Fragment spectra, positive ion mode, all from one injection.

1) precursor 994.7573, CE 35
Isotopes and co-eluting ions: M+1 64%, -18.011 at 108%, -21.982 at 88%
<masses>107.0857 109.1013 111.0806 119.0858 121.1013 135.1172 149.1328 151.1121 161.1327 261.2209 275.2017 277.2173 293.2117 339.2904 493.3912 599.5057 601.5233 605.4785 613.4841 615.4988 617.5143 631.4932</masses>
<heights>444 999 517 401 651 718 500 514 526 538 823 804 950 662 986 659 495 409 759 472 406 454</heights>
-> Low-mass fragments fit 161.1327 C12H17+, 151.1121 C10H15O+, 149.1328 C11H17+, 119.0858 C9H11+, 111.0806 C7H11O+, 109.1013 C8H13+, 107.0857 C8H11+. tR 6.5 min.

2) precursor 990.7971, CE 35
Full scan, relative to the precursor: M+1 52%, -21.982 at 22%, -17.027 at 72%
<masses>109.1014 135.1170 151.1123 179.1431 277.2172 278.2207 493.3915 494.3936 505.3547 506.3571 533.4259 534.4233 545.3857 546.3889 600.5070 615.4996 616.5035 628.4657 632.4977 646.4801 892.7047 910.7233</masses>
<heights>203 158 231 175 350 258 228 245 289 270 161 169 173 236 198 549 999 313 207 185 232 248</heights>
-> Low-mass fragments fit 151.1123 C10H15O+, 109.1014 C8H13+. tR 6.5 min.

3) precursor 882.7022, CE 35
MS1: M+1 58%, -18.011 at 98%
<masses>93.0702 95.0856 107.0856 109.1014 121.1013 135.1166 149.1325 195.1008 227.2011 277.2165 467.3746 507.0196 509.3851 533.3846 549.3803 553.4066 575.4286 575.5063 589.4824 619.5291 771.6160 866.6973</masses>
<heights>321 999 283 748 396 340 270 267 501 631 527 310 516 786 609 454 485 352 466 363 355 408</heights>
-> Low-mass fragments fit 149.1325 C11H17+, 109.1014 C8H13+, 107.0856 C8H11+, 95.0856 C7H11+, 93.0702 C7H9+. tR 6.5 min.

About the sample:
Source: Homo sapiens
Acquired on: Obitrap ID-X Tribrid
Study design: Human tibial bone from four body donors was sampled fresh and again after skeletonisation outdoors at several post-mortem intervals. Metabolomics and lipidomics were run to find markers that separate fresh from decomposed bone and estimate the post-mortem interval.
Run details: decomposition stage: Fresh; material: tibial bone; time: 2-10 days (fresh, pre-placement); clinical group: deceased body donor; method: reversed-phase C18, positive ESI, lipidomics
Data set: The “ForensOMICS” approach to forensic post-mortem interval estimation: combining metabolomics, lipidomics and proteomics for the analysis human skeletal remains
